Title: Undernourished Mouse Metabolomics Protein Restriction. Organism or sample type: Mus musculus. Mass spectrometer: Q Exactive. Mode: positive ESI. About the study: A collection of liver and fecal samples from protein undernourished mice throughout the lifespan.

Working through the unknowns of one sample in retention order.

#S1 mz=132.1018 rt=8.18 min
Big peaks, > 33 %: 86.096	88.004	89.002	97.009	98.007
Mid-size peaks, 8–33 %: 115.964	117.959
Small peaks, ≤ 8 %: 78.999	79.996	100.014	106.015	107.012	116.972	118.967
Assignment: Composition C6H14NO2+; not identified further. Much of the strong signal is not assigned to this ion.

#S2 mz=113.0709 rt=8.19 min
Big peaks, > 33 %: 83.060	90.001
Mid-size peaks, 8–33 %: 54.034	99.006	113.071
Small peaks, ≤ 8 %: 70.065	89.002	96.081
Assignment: Ion C5H9N2O+, likely [M+H]+ of C5H8N2O; structure open. This scan alone may not settle the call. Estimated probability 0.72.
Peak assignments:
54.034 C3H4N+ (loss of C2H5NO)
83.060 C4H7N2+ (loss of CH2O)
113.071 precursor

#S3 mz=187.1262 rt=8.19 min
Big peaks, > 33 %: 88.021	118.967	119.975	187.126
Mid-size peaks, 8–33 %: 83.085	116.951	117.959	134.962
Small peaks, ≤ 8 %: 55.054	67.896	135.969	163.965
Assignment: [M+H]+ of C9H18N2S, probably 3-cyclohexyl-1,1-dimethylthiourea, CN(C)C(=S)NC1CCCCC1. Estimated probability 0.72.
Possible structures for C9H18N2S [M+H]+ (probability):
3-cyclohexyl-1,1-dimethylthiourea, CN(C)C(=S)NC1CCCCC1 72%
other 28%
Peak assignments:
55.054 C4H7+ (loss of C5H12N2S)
83.085 C6H11+ (piece *C1CCCCC1)
88.021 C3H6NS+ (loss of C6H13N)
187.126 precursor

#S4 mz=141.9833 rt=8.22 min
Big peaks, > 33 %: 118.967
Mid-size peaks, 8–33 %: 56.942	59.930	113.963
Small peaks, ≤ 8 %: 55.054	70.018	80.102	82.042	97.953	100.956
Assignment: Likely inorganic or metal-containing ion. Estimated probability 0.80.

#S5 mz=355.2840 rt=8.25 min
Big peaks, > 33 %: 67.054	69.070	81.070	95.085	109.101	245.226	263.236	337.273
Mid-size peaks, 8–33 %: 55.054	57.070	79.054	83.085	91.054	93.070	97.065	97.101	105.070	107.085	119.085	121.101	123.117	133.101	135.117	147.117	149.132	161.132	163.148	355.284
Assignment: Ion C21H39O4+, likely [M+H]+ of C21H38O4; structure open. Estimated probability 0.97.
Peak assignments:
55.054 C4H7+
57.070 C4H9+
67.054 C5H7+
69.070 C5H9+
79.054 C6H7+
81.070 C6H9+
83.085 C6H11+
91.054 C7H7+
93.070 C7H9+
95.085 C7H11+
97.065 C6H9O+
97.101 C7H13+
105.070 C8H9+
107.085 C8H11+
109.101 C8H13+
119.085 C9H11+
121.101 C9H13+
123.117 C9H15+
133.101 C10H13+
135.117 C10H15+
147.117 C11H15+
149.132 C11H17+
161.132 C12H17+ (loss of C9H22O4)
163.148 C12H19+ (loss of C9H20O4)
245.226 C18H29+ (loss of C3H10O4)
263.236 C18H31O+ (loss of C3H8O3)
337.273 C21H37O3+ (loss of H2O)
355.284 precursor

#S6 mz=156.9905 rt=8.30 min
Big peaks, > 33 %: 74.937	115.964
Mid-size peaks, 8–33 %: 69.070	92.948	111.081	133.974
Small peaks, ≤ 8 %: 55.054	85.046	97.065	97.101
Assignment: Likely inorganic or metal-containing ion. Estimated probability 0.80.

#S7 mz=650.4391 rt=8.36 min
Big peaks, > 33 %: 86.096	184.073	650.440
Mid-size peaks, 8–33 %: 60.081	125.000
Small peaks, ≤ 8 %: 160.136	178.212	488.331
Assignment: Tentatively the lipid PC 25:1;O (C33H65NO9P, [M]+). Estimated probability 0.70.
Peak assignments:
60.081 C3H10N+
86.096 C5H12N+
125.000 C2H6O4P+
184.073 C5H15NO4P+
650.440 precursor

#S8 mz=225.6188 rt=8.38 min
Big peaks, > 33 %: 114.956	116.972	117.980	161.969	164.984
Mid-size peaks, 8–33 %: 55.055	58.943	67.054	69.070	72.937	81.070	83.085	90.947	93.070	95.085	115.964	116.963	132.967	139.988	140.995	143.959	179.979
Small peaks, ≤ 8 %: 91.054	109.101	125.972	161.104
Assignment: Likely inorganic or metal-containing ion. Estimated probability 0.80.
